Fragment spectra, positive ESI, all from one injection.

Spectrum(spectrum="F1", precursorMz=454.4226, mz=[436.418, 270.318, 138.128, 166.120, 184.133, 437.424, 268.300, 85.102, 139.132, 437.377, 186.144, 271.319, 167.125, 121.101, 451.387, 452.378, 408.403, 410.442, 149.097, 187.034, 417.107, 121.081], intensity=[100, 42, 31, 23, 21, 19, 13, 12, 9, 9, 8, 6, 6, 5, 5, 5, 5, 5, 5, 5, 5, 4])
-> Low-mass fragments fit 138.128 C9H16N+, 121.101 C9H13+. tR 8.3 min.

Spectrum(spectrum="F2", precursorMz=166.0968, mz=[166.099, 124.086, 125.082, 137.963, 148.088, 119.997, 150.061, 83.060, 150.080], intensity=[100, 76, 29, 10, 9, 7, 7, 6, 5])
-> Losses from the precursor: C2H2O to 124.086. Low-mass fragments fit 124.086 C6H10N3+, 83.060 C4H7N2+. tR 8.5 min.

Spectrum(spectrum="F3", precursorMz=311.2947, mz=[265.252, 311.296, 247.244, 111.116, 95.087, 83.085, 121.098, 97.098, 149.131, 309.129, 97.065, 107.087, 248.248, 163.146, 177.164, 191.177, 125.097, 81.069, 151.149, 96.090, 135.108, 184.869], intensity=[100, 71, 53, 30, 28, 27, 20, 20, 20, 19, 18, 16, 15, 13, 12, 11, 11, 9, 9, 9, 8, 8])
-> Likely the lipid FA 18:1 ethyl ester (C20H38O2, [M+H]+). tR 8.7 min.

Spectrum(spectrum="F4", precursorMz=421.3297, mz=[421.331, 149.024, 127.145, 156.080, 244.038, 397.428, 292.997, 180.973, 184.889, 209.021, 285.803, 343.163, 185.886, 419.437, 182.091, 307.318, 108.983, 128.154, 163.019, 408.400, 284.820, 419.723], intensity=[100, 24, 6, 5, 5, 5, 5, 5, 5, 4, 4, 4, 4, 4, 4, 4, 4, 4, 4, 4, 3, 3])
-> Tentative composition C26H45O4+. This scan alone may not settle the call. tR 8.6 min.

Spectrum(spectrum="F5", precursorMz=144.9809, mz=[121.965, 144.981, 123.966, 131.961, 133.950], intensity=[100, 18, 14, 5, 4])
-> Reads as inorganic or metal-containing ion. (p = 0.80). tR 8.5 min.

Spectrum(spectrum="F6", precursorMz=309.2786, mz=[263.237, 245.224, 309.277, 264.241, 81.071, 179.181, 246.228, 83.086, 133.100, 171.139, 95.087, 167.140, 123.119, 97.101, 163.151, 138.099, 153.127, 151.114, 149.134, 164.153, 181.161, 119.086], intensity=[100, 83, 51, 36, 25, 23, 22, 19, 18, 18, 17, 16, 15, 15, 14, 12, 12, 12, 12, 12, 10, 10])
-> Composition C20H37O2+; not identified further. This scan alone may not settle the call. tR 8.3 min.

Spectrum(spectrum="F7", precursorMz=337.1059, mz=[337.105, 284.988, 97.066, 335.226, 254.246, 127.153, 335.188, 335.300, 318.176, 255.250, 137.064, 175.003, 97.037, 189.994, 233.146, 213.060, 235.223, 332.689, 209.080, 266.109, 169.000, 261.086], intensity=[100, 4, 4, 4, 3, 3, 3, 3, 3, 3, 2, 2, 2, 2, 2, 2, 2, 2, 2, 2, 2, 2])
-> Tentative composition C18H18NaO5+. This scan alone may not settle the call. tR 8.6 min.

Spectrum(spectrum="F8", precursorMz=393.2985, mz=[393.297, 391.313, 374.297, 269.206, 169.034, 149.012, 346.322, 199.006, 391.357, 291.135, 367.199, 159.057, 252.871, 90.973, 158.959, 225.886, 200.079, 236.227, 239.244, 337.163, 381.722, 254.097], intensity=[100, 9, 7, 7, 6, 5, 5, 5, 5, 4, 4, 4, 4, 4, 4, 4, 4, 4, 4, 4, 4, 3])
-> Tentative composition C24H41O4+. This scan alone may not settle the call. tR 8.2 min.

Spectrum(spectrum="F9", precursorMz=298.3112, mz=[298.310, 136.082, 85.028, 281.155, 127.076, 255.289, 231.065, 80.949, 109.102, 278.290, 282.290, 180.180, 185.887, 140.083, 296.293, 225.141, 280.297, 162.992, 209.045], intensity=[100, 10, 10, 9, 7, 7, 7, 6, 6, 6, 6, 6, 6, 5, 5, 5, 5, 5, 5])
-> Tentative composition C19H40NO+. This scan alone may not settle the call. tR 8.1 min.

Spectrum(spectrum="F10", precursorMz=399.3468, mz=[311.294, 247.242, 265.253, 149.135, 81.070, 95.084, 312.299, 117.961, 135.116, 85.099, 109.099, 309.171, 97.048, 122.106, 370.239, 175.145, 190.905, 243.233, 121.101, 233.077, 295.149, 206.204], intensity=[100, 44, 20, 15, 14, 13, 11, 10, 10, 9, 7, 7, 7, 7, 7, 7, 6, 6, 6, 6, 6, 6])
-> Likely formula C24H46O4 ([M+H]+, ion C24H47O4+). Likely class: Fatty Acyls. (p = 0.78). tR 8.7 min.
Chance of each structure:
- Dilauroyl peroxide, CCCCCCCCCCCC(=O)OOC(=O)CCCCCCCCCCC as [M+H]+ (0.25)
- 2,2-bis(hydroxymethyl)butyl (Z)-octadec-9-enoate, CCCCCCCCC=CCCCCCCCC(=O)OCC(CC)(CO)CO as [M+H]+ (0.11)
- 2-[2-(2-hydroxyethoxy)ethoxy]ethyl 16-methylheptadecanoate, CC(C)CCCCCCCCCCCCCCC(=O)OCCOCCOCCO as [M+H-H2O]+ (0.04)
- 2,2-bis(hydroxymethyl)butyl (E)-octadec-2-enoate, CCCCCCCCCCCCCCCC=CC(=O)OCC(CC)(CO)CO as [M+H]+ (0.04)
- not listed (0.56)
Annotated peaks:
- 81.070 C6H9+
- 121.101 C9H13+
- 265.253 C18H33O+
- 311.294 C20H39O2+ (C4H8O2 lost)

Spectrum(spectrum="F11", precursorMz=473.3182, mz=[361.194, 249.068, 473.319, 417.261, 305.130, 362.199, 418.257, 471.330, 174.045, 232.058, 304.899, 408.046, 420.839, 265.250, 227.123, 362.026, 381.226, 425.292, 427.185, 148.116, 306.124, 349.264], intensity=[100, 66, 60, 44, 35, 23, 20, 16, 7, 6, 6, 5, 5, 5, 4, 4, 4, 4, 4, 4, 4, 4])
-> Tentative composition C29H46O3P+. This scan alone may not settle the call. tR 8.2 min.

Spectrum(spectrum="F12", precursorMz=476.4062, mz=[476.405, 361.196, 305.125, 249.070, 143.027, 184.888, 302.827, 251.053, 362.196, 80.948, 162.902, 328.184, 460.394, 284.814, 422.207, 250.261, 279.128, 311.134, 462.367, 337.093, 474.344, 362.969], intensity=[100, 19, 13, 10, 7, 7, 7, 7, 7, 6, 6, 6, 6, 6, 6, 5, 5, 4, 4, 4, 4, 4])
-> Tentative composition C28H55NNaO3+. Another ion of the same compound would help confirm this. tR 8.3 min.

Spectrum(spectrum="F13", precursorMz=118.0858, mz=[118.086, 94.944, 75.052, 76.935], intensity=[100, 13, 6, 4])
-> Tentative composition C5H12NO2+. This scan alone may not settle the call. tR 8.5 min.

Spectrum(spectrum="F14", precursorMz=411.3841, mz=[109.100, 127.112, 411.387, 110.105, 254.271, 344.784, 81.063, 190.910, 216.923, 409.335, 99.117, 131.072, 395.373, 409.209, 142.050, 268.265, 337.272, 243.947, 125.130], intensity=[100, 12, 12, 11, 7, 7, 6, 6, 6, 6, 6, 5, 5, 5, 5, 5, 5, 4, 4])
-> Tentative composition C26H51O3+. (p = 0.75). tR 8.2 min.
Chance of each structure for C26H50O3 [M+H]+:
- 6-(oxiran-2-yl)hexyl octadecanoate, CCCCCCCCCCCCCCCCCC(=O)OCCCCCCC1CO1 (0.08)
- 4-(oxolan-2-yl)butan-2-yl octadecanoate, CCCCCCCCCCCCCCCCCC(=O)OC(C)CCC1CCCO1 (0.04)
- not listed (0.88)
Annotated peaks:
- 99.117 C7H15+
- 109.100 C8H13+
- 127.112 C8H15O+
- 411.387 precursor

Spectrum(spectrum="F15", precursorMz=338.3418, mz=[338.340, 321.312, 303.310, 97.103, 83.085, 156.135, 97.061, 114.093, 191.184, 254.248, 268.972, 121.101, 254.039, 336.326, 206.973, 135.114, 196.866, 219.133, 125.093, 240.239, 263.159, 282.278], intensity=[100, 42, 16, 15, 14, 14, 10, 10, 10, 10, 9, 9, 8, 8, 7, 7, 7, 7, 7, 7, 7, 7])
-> Composition C22H44NO+; not identified further. tR 8.3 min.

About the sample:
Source: Homo sapiens
Mass spectrometer: impact
Sample metadata: clinical group: healthy; time: day 12; method: C18 reverse phase, ESI positive, Maxis Impact HD; material: feces; extract: ethanol-water (9:1)
Project: Malawi Legume Study
Tags: Stool, metabolomics
